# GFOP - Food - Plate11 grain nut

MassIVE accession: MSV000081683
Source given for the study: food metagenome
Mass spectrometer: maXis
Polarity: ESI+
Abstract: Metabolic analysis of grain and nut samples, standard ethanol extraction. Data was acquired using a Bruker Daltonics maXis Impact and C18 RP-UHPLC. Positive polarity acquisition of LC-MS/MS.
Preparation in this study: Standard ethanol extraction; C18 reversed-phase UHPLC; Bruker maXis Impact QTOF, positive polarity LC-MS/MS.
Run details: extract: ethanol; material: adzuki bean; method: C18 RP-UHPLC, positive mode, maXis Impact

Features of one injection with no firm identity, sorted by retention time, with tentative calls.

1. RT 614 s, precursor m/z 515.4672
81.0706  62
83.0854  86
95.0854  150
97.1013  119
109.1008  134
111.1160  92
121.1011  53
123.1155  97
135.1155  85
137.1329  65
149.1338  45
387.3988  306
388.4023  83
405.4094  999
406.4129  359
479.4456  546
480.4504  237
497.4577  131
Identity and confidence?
C31H63O5+; most likely C31H62O5 as [M+H]+. No structure assigned. Estimated probability 0.99.
Assigned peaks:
- m/z 497.4577 C31H61O4+ (H2O lost)
- m/z 479.4456 C31H59O3+ (2 H2O lost)
- m/z 405.4094 C28H53O+ (C3H10O4 lost)
- m/z 387.3988 C28H51+ (C3H12O5 lost)
- m/z 137.1329 C10H17+
- m/z 121.1011 C9H13+
- m/z 111.1160 C8H15+
- m/z 109.1008 C8H13+
- m/z 97.1013 C7H13+
- m/z 95.0854 C7H11+
- m/z 83.0854 C6H11+
- m/z 81.0706 C6H9+

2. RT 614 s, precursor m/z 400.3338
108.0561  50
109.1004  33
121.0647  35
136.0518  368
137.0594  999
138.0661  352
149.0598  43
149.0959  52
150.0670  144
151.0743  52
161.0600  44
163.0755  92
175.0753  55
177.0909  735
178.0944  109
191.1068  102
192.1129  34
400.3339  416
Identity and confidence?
Small ions: 149.0959 C10H13O+, 138.0661 C6H8N3O+. No confident formula. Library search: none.

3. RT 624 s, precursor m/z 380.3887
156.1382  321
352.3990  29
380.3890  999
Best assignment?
Ion formula C25H50NO+; adduct and structure open. A better scan would help confirm this. Estimated probability 0.94.
Assigned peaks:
- m/z 380.3890 C25H50NO+ (precursor)
- m/z 156.1382 C9H18NO+
Candidates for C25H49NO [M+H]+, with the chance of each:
- 19% N-[(Z)-octadec-9-enyl]heptanamide, CCCCCCCCC=CCCCCCCCCNC(=O)CCCCCC
- 3% N-propyldocos-13-enamide, CCCCCCCCC=CCCCCCCCCCCCC(=O)NCCC
- 78% other

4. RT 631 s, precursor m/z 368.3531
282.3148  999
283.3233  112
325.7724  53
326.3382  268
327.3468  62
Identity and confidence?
C23H46NO2+; most likely C23H45NO2 as [M+H]+. No structure assigned. Estimated probability 0.74.
Assigned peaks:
- m/z 282.3148 C19H40N+ (C4H6O2 lost)

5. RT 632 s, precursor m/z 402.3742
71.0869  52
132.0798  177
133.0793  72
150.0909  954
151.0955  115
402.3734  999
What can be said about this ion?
Small ions: 150.0909 C9H12NO+. Formula candidates: C27H48NO+, score 0.34. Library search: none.

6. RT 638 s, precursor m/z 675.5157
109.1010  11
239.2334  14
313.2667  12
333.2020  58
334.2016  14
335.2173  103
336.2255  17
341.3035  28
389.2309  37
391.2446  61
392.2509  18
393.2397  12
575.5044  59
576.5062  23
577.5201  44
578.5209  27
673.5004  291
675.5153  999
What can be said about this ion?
C39H72NaO7+; most likely C39H72O7 as [M+Na]+. No structure assigned.

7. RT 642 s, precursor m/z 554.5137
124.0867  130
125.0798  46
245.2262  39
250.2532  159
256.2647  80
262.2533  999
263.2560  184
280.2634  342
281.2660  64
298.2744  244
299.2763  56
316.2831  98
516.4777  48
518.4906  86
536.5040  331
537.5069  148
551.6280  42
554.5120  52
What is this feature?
A weak lead: Cer 34:1;O3, C34H67NO4, [M+H]+. Estimated probability 0.61.
Assigned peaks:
- m/z 554.5120 C34H68NO4+ (precursor)
- m/z 536.5040 C34H66NO3+ (H2O lost)
- m/z 298.2744 C18H36NO2+
- m/z 280.2634 C18H34NO+
- m/z 262.2533 C18H32N+
- m/z 250.2532 C17H32N+

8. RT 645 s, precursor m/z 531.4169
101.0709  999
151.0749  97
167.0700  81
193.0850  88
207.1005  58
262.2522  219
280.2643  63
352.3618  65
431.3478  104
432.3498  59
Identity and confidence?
Small ions: 101.0709 C4H9N2O+. Formula candidates: C32H55N2O4+, score 0.28. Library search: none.

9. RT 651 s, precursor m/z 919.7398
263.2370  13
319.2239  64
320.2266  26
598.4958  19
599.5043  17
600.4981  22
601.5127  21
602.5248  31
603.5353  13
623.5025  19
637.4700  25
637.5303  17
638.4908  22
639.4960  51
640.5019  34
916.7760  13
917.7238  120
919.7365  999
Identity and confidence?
Tentative composition C57H100NaO7+. Estimated probability 0.90.
Assigned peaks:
- m/z 919.7365 C57H100NaO7+ (precursor)
- m/z 640.5019 C39H69NaO5+•
- m/z 639.4960 C39H68NaO5+
- m/z 638.4908 C41H66O5+•
- m/z 603.5353 C39H71O4+
- m/z 599.5043 C39H67O4+
- m/z 598.4958 C39H66O4+•
- m/z 319.2239 C18H32NaO3+
- m/z 263.2370 C18H31O+

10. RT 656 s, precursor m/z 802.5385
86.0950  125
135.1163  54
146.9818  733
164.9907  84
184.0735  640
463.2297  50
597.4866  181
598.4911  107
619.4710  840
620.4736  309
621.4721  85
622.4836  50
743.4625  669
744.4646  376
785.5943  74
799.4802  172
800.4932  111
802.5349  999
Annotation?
C44H78NNaO8P+; most likely C44H78NO8P as [M+Na]+. No structure assigned. Estimated probability 0.89.
Assigned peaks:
- m/z 802.5349 C44H78NNaO8P+ (precursor)
- m/z 743.4625 C41H69NaO8P+ (C3H9N lost)
- m/z 622.4836 C40H64NO4+ (C4H14NaO4P lost)
- m/z 598.4911 C37H67NaO4+•
- m/z 146.9818 C2H5NaO4P+
- m/z 135.1163 C10H15+

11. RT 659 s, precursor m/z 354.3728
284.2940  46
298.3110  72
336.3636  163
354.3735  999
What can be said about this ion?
C23H48NO+; most likely C23H47NO as [M+H]+. No structure assigned.

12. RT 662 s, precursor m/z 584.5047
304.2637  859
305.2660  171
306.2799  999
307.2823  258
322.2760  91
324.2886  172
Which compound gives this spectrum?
C38H66NO3+; most likely C38H65NO3 as [M+H]+. No structure assigned. Likely class: Fatty Acyls. Estimated probability 0.84.
Assigned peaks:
- m/z 306.2799 C20H36NO+
- m/z 304.2637 C20H34NO+
Candidates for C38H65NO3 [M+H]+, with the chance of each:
- 11% CCC=CCC=CCC=CCCCCCCCC(=O)NCCOC(=O)CCCCCCCC=CCC=CCCCCC (in silico)
- 89% other

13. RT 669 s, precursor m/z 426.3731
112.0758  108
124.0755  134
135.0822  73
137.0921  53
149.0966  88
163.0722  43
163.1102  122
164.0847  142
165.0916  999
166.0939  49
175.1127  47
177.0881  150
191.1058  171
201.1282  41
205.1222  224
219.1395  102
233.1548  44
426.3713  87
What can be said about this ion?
Ion formula C29H48NO+; adduct and structure open. A better scan would help confirm this. Much of the strong signal is not assigned to this ion.

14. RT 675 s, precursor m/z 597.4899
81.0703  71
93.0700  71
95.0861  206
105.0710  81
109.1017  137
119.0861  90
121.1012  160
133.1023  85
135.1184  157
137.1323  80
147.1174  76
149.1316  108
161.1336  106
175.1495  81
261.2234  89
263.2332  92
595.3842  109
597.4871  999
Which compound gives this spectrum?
Ion formula C39H65O4+; adduct and structure open. A better scan would help confirm this.

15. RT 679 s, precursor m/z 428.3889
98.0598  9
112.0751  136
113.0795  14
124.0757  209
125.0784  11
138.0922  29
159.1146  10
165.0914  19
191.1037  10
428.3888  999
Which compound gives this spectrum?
C29H50NO+; most likely C29H49NO as [M+H]+. No structure assigned. Likely class: Steroids and steroid derivatives. Estimated probability 0.87.
Assigned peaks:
- m/z 428.3888 C29H50NO+ (precursor)
- m/z 138.0922 C8H12NO+
- m/z 124.0757 C7H10NO+
- m/z 112.0751 C6H10NO+
- m/z 98.0598 C5H8NO+
Candidates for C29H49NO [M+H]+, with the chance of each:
- 17% CCC(CCC(C)C1CCC2C3CCC4=CC(=NO)CCC4(C)C3CCC12C)C(C)C
- 8% CCCC1C=C2NC(=O)CCC2(C)C2CCC3(C)C(C(C)CCCC(C)C)CCC3C12
- 5% CCC1C=C2N(C)C(=O)CCC2(C)C2CCC3(C)C(C(C)CCCC(C)C)CCC3C12
- 70% other

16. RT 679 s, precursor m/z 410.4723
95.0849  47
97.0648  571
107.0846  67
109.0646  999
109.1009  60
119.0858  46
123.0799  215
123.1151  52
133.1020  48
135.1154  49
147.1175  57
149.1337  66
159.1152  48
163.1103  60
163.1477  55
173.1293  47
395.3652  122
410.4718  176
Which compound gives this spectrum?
Small ions: 163.1477 C12H19+, 123.0799 C8H11O+, 109.1009 C8H13+, 109.0646 C7H9O+, 97.0648 C6H9O+. No confident formula. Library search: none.

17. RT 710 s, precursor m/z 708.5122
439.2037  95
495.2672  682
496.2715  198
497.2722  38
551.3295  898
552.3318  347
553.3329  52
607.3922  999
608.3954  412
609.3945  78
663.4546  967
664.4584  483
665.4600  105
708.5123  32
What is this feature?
Losses from the precursor: C2H7N to 663.4546. Formula candidates: C44H71NO4P+, score 0.17. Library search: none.

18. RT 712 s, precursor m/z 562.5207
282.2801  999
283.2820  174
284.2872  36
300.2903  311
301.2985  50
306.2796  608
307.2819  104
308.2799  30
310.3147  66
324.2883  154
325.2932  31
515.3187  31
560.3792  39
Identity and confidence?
C36H68NO3+; most likely C36H67NO3 as [M+H]+. No structure assigned.

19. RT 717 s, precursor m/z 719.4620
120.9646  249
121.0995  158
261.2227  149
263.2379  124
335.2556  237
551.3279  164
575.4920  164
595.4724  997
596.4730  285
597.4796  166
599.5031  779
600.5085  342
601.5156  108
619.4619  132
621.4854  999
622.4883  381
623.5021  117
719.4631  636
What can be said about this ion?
C39H69NaO8P+; most likely C39H69O8P as [M+Na]+. No structure assigned.

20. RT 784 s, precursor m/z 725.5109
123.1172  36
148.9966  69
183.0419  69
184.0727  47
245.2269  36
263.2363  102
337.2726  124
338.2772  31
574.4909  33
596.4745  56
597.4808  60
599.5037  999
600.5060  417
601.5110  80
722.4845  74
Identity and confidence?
C41H74O8P+; most likely C41H73O8P as [M+H]+. No structure assigned. Estimated probability 0.98.
Assigned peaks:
- m/z 599.5037 C39H67O4+ (C2H7O4P lost)
- m/z 263.2363 C18H31O+
- m/z 183.0419 C5H12O5P+
Candidates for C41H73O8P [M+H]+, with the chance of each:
- 30% CCCCCC=CCC=CCCCCCCCC(=O)OCC(COP(=O)(O)OCC)OC(=O)CCCCCCCC=CCC=CCCCCC
- 9% CCC=CCC=CCC=CCCCCCCCCCC(=O)OC(COC(=O)CCCCCCCC=CCCCCCC)COP(=O)(O)OCC
- 61% other

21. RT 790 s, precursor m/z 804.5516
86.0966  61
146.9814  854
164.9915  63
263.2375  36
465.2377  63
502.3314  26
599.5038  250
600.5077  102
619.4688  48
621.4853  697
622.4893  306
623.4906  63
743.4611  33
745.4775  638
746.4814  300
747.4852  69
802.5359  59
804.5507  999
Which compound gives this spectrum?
C44H80NNaO8P+; most likely C44H80NO8P as [M+Na]+. No structure assigned. Likely class: Glycerophospholipids. Estimated probability 0.81.
Assigned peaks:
- m/z 804.5507 C44H80NNaO8P+ (precursor)
- m/z 745.4775 C41H71NaO8P+ (C3H9N lost)
- m/z 599.5038 C39H67O4+
- m/z 465.2377 C23H39NaO6P+
- m/z 263.2375 C18H31O+
- m/z 164.9915 C2H7NaO5P+
- m/z 146.9814 C2H5NaO4P+
- m/z 86.0966 C5H12N+

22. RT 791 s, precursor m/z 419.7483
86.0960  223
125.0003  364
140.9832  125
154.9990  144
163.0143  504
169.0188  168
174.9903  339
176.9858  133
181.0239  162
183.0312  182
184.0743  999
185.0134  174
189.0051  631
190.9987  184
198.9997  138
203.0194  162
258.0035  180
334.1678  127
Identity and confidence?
Small ions: 86.0960 C5H12N+. No confident formula. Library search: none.

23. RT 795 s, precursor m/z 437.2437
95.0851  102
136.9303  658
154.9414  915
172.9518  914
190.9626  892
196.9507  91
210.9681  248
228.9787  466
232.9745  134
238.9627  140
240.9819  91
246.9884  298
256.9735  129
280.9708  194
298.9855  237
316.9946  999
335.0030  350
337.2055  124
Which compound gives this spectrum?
Small ions: 95.0851 C7H11+. No confident formula. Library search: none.
